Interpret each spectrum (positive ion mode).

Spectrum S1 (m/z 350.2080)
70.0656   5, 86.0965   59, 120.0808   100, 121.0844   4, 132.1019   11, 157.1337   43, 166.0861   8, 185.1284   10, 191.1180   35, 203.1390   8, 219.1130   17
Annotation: [M+H]+ of C18H27N3O4; a weak lead is Ala-Phe-Ile, CCC(C)C(NC(=O)C(Cc1ccccc1)NC(=O)C(C)N)C(=O)O or something close to it. (p = 0.52). RT = 181 s.
Chance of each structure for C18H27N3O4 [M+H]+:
Ala-Phe-Leu, CC(C)CC(NC(=O)C(Cc1ccccc1)NC(=O)C(C)N)C(=O)O, p=16%
Ala-Phe-Ile, CCC(C)C(NC(=O)C(Cc1ccccc1)NC(=O)C(C)N)C(=O)O, p=12%
something else, p=72%
Annotated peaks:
70.0656 = C4H8N+
86.0965 = C5H12N+
120.0808 = C8H10N+
132.1019 = C6H14NO2+
157.1337 = C8H17N2O+ loss of C10H11NO3
166.0861 = C9H12NO2+ loss of C9H16N2O2
185.1284 = C9H17N2O2+ loss of C9H11NO2
191.1180 = C11H15N2O+ loss of C7H13NO3
203.1390 = C9H19N2O3+ loss of C9H9NO
219.1130 = C12H15N2O2+ loss of C6H13NO2

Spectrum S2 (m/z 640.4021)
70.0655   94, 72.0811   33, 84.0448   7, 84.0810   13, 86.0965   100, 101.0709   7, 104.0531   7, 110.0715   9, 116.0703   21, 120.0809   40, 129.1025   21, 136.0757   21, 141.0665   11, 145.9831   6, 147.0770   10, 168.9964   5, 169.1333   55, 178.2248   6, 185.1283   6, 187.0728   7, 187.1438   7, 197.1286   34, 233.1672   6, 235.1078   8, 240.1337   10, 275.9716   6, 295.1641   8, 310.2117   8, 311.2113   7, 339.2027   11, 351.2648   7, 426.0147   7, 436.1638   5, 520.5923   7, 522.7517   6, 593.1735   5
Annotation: Fragments with one fitting formula: 129.1025 C6H13N2O+, 120.0809 C8H10N+, 116.0703 C5H10NO2+, 101.0709 C4H9N2O+, 86.0965 C5H12N+, 84.0810 C5H10N+, 84.0448 C4H6NO+, 72.0811 C4H10N+, 70.0655 C4H8N+. RT = 184 s

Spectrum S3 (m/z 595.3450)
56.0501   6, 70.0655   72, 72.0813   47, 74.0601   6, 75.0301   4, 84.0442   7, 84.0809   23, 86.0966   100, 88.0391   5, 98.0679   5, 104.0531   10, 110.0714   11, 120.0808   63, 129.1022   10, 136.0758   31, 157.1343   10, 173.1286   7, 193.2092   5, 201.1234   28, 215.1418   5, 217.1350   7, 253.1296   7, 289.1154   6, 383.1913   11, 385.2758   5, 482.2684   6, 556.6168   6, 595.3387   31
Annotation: Fragments with one fitting formula: 157.1343 C8H17N2O+, 120.0808 C8H10N+, 88.0391 C3H6NO2+, 86.0966 C5H12N+, 84.0809 C5H10N+, 84.0442 C4H6NO+, 74.0601 C3H8NO+, 72.0813 C4H10N+, 70.0655 C4H8N+, 56.0501 C3H6N+. RT = 191 s

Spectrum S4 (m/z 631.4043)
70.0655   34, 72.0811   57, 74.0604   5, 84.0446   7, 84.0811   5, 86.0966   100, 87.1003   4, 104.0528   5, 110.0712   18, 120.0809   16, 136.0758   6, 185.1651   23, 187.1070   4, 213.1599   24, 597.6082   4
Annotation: Likely formula C29H54N6O9 ([M+H]+, ion C29H55N6O9+). (p = 0.75). RT = 191 s.
Annotated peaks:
70.0655 = C4H8N+
72.0811 = C4H10N+
74.0604 = C3H8NO+
84.0446 = C4H6NO+
84.0811 = C5H10N+
86.0966 = C5H12N+
110.0712 = C5H8N3+
120.0809 = C8H10N+
136.0758 = C8H10NO+
185.1651 = C10H21N2O+
187.1070 = C8H15N2O3+
213.1599 = C11H21N2O2+

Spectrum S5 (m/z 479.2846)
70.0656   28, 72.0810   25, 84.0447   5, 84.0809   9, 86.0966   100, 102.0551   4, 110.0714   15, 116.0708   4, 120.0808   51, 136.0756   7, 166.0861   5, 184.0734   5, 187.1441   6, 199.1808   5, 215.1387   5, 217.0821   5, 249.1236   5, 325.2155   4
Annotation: Likely formula C24H38N4O6 ([M+H]+, ion C24H39N4O6+). (p = 0.77). RT = 194 s.
Annotated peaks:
70.0656 = C4H8N+
72.0810 = C4H10N+
84.0447 = C4H6NO+
84.0809 = C5H10N+
86.0966 = C5H12N+
102.0551 = C4H8NO2+
110.0714 = C5H8N3+
116.0708 = C5H10NO2+
120.0808 = C8H10N+
136.0756 = C8H10NO+
166.0861 = C9H12NO2+
187.1441 = C9H19N2O2+
199.1808 = C11H23N2O+
215.1387 = C10H19N2O3+
217.0821 = C8H13N2O5+
249.1236 = C13H17N2O3+
325.2155 = C22H29O2+ loss of C2H10N4O4

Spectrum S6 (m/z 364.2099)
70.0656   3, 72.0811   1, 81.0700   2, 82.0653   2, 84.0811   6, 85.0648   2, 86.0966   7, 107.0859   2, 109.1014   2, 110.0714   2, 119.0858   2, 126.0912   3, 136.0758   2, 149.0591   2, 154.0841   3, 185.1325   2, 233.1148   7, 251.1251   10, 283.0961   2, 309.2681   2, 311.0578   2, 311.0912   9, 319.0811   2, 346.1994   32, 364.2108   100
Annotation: Likely formula C18H31NO5 ([M+Na]+, ion C18H31NNaO5+). (p = 0.75). RT = 198 s.
Annotated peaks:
70.0656 = C4H8N+
72.0811 = C4H10N+
81.0700 = C6H9+
82.0653 = C5H8N+
84.0811 = C5H10N+
85.0648 = C5H9O+
86.0966 = C5H12N+
107.0859 = C8H11+
109.1014 = C8H13+
119.0858 = C9H11+
126.0912 = C7H12NO+
136.0758 = C8H10NO+
149.0591 = C9H9O2+
154.0841 = C6H13NNaO2+
185.1325 = C14H17+ loss of C4H14NNaO5
233.1148 = C12H18NaO3+ loss of C6H13NO2
251.1251 = C12H20NaO4+ loss of C6H11NO
346.1994 = C18H29NNaO4+ loss of H2O
364.2108 = precursor

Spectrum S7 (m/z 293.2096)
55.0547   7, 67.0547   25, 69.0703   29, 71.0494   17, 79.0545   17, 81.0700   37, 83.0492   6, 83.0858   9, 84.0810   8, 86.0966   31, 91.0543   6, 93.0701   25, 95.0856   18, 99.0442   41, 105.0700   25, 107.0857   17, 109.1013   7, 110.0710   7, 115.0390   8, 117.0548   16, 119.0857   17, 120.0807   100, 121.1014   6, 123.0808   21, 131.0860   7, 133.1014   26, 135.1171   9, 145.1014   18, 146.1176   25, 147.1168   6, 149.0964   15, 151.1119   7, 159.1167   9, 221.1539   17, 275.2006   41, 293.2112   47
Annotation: Mass differences fit H2O to 275.2006. Fragments with one fitting formula: 159.1167 C12H15+, 151.1119 C10H15O+, 149.0964 C10H13O+, 147.1168 C11H15+, 145.1014 C11H13+, 135.1171 C10H15+, 133.1014 C10H13+, 131.0860 C10H11+, 123.0808 C8H11O+, 121.1014 C9H13+, 119.0857 C9H11+, 117.0548 C5H9O3+, 115.0390 C5H7O3+, 110.0710 C5H8N3+, 109.1013 C8H13+, 107.0857 C8H11+, 105.0700 C8H9+, 99.0442 C5H7O2+, 95.0856 C7H11+, 93.0701 C7H9+, 91.0543 C7H7+, 86.0966 C5H12N+, 84.0810 C5H10N+, 83.0858 C6H11+, 81.0700 C6H9+, 79.0545 C6H7+, 71.0494 C4H7O+, 69.0703 C5H9+, 67.0547 C5H7+, 55.0547 C4H7+. RT = 202 s

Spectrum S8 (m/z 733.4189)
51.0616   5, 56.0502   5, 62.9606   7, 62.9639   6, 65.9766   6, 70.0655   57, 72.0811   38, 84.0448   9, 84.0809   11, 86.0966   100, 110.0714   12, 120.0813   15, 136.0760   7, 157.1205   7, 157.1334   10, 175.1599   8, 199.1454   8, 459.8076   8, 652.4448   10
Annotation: Fragments with one fitting formula: 136.0760 C8H10NO+, 120.0813 C8H10N+, 86.0966 C5H12N+, 84.0809 C5H10N+, 84.0448 C4H6NO+, 72.0811 C4H10N+, 70.0655 C4H8N+, 56.0502 C3H6N+. RT = 218 s

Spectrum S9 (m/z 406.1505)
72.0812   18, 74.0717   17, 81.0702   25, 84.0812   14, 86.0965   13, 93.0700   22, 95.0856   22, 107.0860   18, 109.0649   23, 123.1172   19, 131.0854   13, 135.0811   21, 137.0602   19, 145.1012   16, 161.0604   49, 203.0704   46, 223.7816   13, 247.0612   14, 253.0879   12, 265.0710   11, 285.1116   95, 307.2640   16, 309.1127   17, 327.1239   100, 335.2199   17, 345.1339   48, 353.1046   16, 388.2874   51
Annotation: Likely formula C20H20O8 ([M+NH4]+, ion C20H24NO8+). This scan alone may not settle the call. (p = 0.86). RT = 222 s.
Chance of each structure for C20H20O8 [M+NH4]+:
COc1cc(C2OC(O)C3C(c4ccc(O)c(OC)c4)OC(=O)C23)ccc1O, p=21%
something else, p=79%
Annotated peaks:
81.0702 = C6H9+
93.0700 = C7H9+
95.0856 = C7H11+
107.0860 = C8H11+
109.0649 = C7H9O+
123.1172 = C9H15+
131.0854 = C10H11+
135.0811 = C9H11O+
137.0602 = C8H9O2+
145.1012 = C11H13+
161.0604 = C10H9O2+
203.0704 = C12H11O3+
247.0612 = C13H11O5+ loss of C7H13NO3
253.0879 = C19H11N+•
265.0710 = C13H13O6+ loss of C7H11NO2
285.1116 = C17H17O4+ loss of C3H7NO4
309.1127 = C19H17O4+ loss of CH7NO4
327.1239 = C19H19O5+ loss of CH5NO3
345.1339 = C19H21O6+ loss of CH3NO2

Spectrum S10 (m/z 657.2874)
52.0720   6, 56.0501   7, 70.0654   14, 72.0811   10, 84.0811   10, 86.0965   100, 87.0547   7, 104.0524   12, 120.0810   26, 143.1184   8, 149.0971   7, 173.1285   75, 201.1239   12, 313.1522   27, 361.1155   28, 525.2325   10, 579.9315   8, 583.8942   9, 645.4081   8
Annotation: Likely formula C34H42N4O8 ([M+Na]+, ion C34H42N4NaO8+). Another ion of the same compound would help confirm this. (p = 0.80). RT = 237 s.
Annotated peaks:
56.0501 = C3H6N+
70.0654 = C4H8N+
72.0811 = C4H10N+
84.0811 = C5H10N+
86.0965 = C5H12N+
87.0547 = C3H7N2O+
120.0810 = C8H10N+
143.1184 = C7H15N2O+
149.0971 = C10H13O+
173.1285 = C8H17N2O2+
201.1239 = C9H17N2O3+

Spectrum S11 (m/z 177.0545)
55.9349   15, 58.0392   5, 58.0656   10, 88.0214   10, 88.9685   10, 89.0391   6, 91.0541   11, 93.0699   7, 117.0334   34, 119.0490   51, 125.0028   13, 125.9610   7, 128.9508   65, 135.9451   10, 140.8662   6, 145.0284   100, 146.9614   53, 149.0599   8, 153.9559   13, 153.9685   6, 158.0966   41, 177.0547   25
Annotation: Best ion formula, uncertain: C10H9O3+. RT = 237 s

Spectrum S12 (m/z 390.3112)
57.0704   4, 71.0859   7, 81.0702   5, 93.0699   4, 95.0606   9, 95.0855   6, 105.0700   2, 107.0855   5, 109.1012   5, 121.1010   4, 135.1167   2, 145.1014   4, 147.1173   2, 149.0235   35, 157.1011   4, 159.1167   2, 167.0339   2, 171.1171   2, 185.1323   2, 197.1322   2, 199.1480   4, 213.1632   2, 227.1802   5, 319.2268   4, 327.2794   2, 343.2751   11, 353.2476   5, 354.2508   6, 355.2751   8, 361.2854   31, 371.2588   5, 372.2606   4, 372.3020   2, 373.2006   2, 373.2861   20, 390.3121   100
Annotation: Mass differences fit NH3 to 373.2861, H2O + NH3 to 355.2751. Fragments with one fitting formula: 171.1171 C13H15+, 159.1167 C12H15+, 157.1011 C12H13+, 147.1173 C11H15+, 145.1014 C11H13+, 135.1167 C10H15+, 121.1010 C9H13+, 109.1012 C8H13+, 107.0855 C8H11+, 105.0700 C8H9+, 95.0855 C7H11+, 95.0606 C5H7N2+, 93.0699 C7H9+, 81.0702 C6H9+, 71.0859 C5H11+, 57.0704 C4H9+. RT = 249 s

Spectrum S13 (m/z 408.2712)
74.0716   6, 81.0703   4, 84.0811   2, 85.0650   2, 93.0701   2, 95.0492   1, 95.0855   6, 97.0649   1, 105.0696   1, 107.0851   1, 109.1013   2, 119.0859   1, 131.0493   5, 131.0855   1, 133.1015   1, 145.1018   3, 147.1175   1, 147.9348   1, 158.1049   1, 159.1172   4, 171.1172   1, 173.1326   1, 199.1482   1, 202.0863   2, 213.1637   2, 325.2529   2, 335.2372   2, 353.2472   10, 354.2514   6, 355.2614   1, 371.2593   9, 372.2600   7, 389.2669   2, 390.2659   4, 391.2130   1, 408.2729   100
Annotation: Fragments with one fitting formula: 173.1326 C13H17+, 171.1172 C13H15+, 159.1172 C12H15+, 147.1175 C11H15+, 145.1018 C11H13+, 133.1015 C10H13+, 131.0855 C10H11+, 119.0859 C9H11+, 109.1013 C8H13+, 107.0851 C8H11+, 105.0696 C8H9+, 95.0855 C7H11+, 93.0701 C7H9+, 85.0650 C5H9O+, 84.0811 C5H10N+, 81.0703 C6H9+, 74.0716 C2H8N3+. RT = 254 s

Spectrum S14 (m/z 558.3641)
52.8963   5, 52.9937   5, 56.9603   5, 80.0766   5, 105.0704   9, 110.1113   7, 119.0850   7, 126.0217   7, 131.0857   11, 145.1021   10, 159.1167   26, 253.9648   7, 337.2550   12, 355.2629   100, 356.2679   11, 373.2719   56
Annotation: Likely formula C29H48O9 ([M+NH4]+, ion C29H52NO9+). Much of the strong signal is not assigned to this ion. RT = 257 s

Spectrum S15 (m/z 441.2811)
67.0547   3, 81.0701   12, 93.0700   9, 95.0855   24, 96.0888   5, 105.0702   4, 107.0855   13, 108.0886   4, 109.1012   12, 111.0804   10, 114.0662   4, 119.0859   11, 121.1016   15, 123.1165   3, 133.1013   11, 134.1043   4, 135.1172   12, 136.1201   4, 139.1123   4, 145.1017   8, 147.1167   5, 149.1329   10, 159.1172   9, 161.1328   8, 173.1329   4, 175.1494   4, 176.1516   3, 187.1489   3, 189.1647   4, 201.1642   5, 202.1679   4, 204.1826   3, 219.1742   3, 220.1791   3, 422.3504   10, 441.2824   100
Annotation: Fragments with one fitting formula: 173.1329 C13H17+, 161.1328 C12H17+, 159.1172 C12H15+, 149.1329 C11H17+, 147.1167 C11H15+, 145.1017 C11H13+, 139.1123 C9H15O+, 135.1172 C10H15+, 133.1013 C10H13+, 123.1165 C9H15+, 121.1016 C9H13+, 119.0859 C9H11+, 114.0662 C4H8N3O+, 109.1012 C8H13+, 107.0855 C8H11+, 105.0702 C8H9+, 95.0855 C7H11+, 93.0700 C7H9+, 81.0701 C6H9+, 67.0547 C5H7+. RT = 285 s
